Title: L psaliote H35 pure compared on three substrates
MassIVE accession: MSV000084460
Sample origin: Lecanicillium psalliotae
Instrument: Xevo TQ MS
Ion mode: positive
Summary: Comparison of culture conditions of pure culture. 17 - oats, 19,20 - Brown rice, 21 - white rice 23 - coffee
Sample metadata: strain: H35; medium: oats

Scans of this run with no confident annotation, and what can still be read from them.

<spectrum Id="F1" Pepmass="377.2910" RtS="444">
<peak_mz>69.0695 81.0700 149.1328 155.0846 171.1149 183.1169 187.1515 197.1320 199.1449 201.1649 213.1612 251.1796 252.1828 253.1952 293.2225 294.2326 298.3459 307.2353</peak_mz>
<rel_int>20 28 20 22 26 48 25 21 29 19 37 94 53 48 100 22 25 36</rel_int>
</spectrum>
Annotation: By mass alone: 149.1328 C11H17+, 81.0700 C6H9+, 69.0695 C5H9+.

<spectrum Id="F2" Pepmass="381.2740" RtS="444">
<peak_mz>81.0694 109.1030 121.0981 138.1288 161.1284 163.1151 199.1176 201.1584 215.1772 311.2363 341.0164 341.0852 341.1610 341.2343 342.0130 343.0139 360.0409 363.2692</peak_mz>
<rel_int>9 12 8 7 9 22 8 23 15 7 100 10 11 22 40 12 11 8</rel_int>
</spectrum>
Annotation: By mass alone: 81.0694 C6H9+.

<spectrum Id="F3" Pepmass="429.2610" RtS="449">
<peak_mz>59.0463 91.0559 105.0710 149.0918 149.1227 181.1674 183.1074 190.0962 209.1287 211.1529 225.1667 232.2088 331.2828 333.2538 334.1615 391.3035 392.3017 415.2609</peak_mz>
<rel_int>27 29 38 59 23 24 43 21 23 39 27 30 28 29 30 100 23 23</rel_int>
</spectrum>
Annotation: Mass differences fit H3PO4 to 331.2828. By mass alone: 149.0918 C5H13N2O3+.

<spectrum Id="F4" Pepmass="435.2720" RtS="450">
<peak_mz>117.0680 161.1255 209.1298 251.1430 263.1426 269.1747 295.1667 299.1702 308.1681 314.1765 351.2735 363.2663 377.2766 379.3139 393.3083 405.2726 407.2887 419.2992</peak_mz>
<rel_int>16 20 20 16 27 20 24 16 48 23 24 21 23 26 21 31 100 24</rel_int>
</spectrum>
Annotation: No confident match or formula.

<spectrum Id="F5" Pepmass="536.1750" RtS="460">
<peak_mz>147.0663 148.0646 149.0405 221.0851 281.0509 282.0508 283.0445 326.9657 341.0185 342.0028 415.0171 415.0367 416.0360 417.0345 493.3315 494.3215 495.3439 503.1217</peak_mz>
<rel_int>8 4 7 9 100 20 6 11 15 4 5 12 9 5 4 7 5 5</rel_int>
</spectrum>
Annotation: Likely siloxane background ion. (p = 0.95)

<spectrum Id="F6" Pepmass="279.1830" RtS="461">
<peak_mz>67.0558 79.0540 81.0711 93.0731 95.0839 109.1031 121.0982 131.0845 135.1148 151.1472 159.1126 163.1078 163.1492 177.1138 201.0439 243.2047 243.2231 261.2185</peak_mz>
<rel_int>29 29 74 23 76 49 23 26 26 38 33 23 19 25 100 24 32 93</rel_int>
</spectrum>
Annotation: By mass alone: 163.1492 C12H19+, 79.0540 C6H7+.

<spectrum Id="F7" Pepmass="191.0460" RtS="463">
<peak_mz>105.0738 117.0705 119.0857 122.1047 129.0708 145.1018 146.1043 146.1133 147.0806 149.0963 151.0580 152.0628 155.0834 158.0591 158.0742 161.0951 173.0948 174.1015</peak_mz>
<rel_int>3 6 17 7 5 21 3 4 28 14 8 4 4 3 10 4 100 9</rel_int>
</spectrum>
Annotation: No confident match or formula.

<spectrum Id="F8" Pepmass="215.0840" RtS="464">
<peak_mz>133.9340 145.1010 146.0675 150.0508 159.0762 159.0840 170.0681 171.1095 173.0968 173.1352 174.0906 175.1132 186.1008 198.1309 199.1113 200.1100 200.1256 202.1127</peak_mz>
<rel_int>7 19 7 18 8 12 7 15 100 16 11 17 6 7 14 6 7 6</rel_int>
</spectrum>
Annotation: No annotation.

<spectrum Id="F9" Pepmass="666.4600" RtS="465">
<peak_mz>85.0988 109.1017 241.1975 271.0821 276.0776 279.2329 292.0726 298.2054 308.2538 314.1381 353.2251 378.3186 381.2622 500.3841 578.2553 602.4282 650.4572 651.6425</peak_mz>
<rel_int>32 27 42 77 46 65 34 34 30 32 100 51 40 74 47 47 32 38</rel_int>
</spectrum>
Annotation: By mass alone: 109.1017 C8H13+.

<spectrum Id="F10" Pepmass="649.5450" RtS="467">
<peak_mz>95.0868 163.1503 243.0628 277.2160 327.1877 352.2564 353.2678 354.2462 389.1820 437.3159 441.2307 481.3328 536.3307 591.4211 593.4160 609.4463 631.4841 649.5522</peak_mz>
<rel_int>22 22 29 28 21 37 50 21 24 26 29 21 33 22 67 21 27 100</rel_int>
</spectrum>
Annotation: No confident match or formula.

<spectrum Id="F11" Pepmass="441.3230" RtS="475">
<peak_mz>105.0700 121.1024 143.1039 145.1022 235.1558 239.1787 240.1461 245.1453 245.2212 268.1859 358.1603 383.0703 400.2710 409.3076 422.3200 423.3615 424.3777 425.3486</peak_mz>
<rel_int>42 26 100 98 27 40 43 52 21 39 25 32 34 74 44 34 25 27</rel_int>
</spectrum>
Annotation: By mass alone: 145.1022 C11H13+, 105.0700 C8H9+.

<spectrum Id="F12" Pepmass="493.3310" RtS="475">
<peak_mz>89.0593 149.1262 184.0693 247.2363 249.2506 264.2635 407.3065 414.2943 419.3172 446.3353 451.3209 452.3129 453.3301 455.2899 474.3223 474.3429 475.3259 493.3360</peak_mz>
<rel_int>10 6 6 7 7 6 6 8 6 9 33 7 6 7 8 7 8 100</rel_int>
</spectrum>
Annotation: Mass differences fit C2H2O to 451.3209. By mass alone: 89.0593 C4H9O2+.

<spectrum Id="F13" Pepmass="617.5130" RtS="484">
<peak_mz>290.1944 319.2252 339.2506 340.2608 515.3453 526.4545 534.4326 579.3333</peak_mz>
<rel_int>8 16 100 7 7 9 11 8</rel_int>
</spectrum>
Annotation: Candidate ion formulas, none certain: C37H70NaO5+ (score 0.08, explains 63%).

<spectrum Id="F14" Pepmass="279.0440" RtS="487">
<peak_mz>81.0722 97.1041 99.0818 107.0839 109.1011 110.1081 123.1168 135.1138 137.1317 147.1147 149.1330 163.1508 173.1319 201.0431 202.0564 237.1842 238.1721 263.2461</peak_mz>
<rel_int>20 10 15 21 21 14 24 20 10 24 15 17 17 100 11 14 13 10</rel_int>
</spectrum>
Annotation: Unknown.

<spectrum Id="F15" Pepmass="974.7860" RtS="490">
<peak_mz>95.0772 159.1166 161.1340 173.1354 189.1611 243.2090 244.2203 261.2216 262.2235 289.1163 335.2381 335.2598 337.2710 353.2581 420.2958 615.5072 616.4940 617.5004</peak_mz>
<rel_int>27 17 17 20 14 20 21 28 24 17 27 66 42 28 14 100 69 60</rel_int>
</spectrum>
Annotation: By mass alone: 159.1166 C12H15+.
